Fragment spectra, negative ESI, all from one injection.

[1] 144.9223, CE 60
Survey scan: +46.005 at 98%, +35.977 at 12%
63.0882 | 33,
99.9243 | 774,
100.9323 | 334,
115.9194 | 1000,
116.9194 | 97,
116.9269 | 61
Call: Likely inorganic or metal-containing ion. Confidence 0.80. Retention 545 s.

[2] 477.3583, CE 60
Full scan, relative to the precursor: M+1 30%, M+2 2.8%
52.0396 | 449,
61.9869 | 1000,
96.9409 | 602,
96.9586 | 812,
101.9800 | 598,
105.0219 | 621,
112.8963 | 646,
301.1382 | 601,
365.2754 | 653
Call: Best ion formula, uncertain: C29H49O5-. This scan alone may not settle the call. Some main peaks are unassigned, so the spectrum may be mixed. Retention 548 s.

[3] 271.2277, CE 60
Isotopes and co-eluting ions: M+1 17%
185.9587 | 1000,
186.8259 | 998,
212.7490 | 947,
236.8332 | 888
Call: Best ion formula, uncertain: C16H31O3-. Some main peaks are unassigned, so the spectrum may be mixed. Retention 550 s.

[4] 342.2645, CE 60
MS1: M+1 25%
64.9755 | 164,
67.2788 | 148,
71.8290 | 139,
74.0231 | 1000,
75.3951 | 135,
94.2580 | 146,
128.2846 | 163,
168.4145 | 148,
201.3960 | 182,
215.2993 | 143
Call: Best ion formula, uncertain: C19H36NO4-. This scan alone may not settle the call. Some main peaks are unassigned, so the spectrum may be mixed. Retention 551 s.

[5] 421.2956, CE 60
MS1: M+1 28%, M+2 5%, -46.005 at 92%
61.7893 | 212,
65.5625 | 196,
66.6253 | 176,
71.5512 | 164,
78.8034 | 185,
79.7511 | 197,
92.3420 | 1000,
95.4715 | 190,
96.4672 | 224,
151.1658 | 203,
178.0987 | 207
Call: Best ion formula, uncertain: C25H41O5-. This ion alone may not settle the call. Some main peaks are unassigned, so the spectrum may be mixed. Retention 552 s.

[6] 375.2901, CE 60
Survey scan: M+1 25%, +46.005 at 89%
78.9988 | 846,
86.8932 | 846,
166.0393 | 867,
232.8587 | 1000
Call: Best ion formula, uncertain: C24H39O3-. Some main peaks are unassigned, so the spectrum may be mixed. Retention 554 s.

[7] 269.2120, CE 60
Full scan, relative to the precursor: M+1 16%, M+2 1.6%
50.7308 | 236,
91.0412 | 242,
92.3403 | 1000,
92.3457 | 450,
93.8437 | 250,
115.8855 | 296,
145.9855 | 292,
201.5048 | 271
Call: Best ion formula, uncertain: C16H29O3-. This scan alone may not settle the call. Some main peaks are unassigned, so the spectrum may be mixed. Retention 554 s.

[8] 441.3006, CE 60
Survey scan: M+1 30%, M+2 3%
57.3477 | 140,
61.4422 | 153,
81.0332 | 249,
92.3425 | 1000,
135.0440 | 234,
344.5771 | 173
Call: Best ion formula, uncertain: C28H41O4-. This scan alone may not settle the call. Some main peaks are unassigned, so the spectrum may be mixed. Retention 554 s.

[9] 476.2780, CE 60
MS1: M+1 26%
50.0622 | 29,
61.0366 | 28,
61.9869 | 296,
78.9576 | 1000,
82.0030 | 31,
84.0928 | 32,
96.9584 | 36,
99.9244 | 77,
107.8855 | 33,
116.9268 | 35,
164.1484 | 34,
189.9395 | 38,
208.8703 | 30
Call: Best ion formula, uncertain: C23H43NO7P-. This scan alone may not settle the call. Retention 556 s.

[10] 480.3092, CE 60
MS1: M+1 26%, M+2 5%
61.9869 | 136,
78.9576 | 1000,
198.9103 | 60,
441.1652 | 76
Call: Best ion formula, uncertain: C23H47NO7P-. Retention 558 s.

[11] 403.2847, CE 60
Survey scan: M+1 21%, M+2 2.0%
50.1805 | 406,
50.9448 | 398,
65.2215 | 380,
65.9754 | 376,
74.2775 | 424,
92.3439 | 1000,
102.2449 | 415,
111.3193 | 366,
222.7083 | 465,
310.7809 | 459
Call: Best ion formula, uncertain: C25H39O4-. This ion alone may not settle the call. Some main peaks are unassigned, so the spectrum may be mixed. Retention 558 s.

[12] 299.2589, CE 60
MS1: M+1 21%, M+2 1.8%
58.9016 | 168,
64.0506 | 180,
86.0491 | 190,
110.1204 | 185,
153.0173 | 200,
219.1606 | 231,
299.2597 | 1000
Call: Best ion formula, uncertain: C18H35O3-. Retention 560 s.

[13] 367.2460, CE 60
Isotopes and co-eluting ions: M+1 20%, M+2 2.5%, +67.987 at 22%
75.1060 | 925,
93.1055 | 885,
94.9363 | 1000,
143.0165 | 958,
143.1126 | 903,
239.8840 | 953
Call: Best ion formula, uncertain: C19H36NaO5-. This ion alone may not settle the call. Some main peaks are unassigned, so the spectrum may be mixed. Retention 562 s.

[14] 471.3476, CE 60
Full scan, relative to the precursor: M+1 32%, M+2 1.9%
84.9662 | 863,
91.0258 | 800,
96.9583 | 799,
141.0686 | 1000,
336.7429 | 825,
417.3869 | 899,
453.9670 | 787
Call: Best ion formula, uncertain: C30H47O4-. Some main peaks are unassigned, so the spectrum may be mixed. Retention 563 s.

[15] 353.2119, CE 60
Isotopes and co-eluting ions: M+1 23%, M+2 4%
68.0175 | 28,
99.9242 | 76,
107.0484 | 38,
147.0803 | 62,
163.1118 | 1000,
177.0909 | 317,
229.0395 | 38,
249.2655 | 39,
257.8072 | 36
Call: C23H29O3-; most likely C23H30O3 as [M-H]-. No structure assigned. Retention 565 s.

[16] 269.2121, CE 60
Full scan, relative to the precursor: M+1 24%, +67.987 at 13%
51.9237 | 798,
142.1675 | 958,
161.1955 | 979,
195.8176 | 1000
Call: Best ion formula, uncertain: C16H29O3-. Some main peaks are unassigned, so the spectrum may be mixed. Retention 567 s.

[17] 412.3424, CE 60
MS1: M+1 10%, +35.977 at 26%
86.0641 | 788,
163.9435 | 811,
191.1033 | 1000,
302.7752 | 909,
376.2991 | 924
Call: Best ion formula, uncertain: C24H46NO4-. This scan alone may not settle the call. Some main peaks are unassigned, so the spectrum may be mixed. Retention 567 s.

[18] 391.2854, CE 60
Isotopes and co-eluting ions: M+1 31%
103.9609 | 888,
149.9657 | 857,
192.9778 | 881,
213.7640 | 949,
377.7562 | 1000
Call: Best ion formula, uncertain: C24H39O4-. Some main peaks are unassigned, so the spectrum may be mixed. Retention 567 s.

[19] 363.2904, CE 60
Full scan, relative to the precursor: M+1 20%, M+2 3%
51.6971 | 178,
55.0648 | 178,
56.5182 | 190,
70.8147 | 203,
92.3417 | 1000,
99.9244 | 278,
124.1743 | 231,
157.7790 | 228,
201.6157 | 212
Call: Best ion formula, uncertain: C23H39O3-. This scan alone may not settle the call. Some main peaks are unassigned, so the spectrum may be mixed. Retention 567 s.

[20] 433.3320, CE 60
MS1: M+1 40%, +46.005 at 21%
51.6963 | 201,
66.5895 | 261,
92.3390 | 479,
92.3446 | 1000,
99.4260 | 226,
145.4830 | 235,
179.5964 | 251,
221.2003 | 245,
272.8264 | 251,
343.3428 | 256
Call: Best ion formula, uncertain: C27H45O4-. Some main peaks are unassigned, so the spectrum may be mixed. Retention 567 s.

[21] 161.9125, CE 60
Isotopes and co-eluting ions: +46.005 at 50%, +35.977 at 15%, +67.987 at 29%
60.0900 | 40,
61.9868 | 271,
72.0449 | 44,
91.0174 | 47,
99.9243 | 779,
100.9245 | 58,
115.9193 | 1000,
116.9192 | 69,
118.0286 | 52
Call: Likely inorganic or metal-containing ion. Confidence 0.80. Retention 569 s.

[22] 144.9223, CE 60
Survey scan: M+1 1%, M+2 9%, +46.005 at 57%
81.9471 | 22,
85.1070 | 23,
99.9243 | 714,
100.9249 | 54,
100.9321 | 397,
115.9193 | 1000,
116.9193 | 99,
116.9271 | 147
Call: Likely inorganic or metal-containing ion. Confidence 0.80. Retention 571 s.

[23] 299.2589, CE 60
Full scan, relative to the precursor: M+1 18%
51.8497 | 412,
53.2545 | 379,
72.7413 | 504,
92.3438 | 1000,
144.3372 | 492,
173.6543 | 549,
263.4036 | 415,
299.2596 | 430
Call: Composition C18H35O3-; not identified further. This scan alone may not settle the call. Some main peaks are unassigned, so the spectrum may be mixed. Retention 573 s.

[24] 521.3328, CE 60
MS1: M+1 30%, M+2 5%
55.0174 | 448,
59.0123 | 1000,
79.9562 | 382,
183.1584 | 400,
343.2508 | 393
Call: Best ion formula, uncertain: C26H49O10-. Some main peaks are unassigned, so the spectrum may be mixed. Retention 573 s.

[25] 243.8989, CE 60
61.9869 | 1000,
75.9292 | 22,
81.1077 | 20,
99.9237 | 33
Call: Likely inorganic or metal-containing ion. Confidence 0.65. Retention 574 s.

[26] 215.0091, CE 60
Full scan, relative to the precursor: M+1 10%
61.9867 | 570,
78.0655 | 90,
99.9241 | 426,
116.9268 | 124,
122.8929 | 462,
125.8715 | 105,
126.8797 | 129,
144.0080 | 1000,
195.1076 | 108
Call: Likely inorganic or metal-containing ion. Confidence 0.80. Retention 577 s.

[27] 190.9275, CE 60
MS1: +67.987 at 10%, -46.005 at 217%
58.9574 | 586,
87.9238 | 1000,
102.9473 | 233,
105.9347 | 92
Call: Likely inorganic or metal-containing ion. Confidence 0.80. Retention 578 s.

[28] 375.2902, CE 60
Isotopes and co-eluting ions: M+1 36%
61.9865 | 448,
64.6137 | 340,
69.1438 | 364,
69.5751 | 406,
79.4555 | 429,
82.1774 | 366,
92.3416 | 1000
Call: Best ion formula, uncertain: C24H39O3-. This scan alone may not settle the call. Some main peaks are unassigned, so the spectrum may be mixed. Retention 578 s.

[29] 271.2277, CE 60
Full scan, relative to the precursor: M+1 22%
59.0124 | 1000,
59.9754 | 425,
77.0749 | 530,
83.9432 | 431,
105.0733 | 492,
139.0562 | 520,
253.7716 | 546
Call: Best ion formula, uncertain: C16H31O3-. Some main peaks are unassigned, so the spectrum may be mixed. Retention 578 s.

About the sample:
Organism: Rattus norvegicus
MS platform: Thermo Q Exactive Orbitrap
Preparation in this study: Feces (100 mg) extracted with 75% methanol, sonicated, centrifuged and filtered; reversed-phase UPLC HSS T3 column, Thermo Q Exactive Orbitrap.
Material: feces
Dose: 100 mg/kg body weight
Health: CCl4-induced liver fibrosis
Time: 2 weeks
This injection: treatment: 40% CCl4 + corn oil(Two times each week)
Study: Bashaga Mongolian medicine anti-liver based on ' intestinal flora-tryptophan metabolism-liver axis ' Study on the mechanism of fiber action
